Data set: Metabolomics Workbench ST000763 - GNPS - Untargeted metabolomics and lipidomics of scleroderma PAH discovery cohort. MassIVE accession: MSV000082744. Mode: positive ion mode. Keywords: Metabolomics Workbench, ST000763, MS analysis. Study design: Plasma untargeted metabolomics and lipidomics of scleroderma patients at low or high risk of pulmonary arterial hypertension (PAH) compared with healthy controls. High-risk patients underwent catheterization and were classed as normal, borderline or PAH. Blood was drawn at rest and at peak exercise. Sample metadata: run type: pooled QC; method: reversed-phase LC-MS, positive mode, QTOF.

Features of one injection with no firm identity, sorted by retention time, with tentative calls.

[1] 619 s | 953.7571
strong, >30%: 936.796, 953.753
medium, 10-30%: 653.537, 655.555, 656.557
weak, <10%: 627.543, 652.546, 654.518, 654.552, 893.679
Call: The ion is C61H102NaO6+. Another ion of the same compound would help confirm this.

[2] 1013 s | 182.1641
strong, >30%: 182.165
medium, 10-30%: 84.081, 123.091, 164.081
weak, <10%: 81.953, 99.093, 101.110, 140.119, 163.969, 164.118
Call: Best ion formula, uncertain: C10H20N3+. The call may need more than this one scan.

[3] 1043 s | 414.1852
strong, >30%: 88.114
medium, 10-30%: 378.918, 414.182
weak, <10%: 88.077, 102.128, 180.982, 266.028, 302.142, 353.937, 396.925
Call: Low-mass fragments fit 102.128 C6H16N+, 88.077 C4H10NO+.
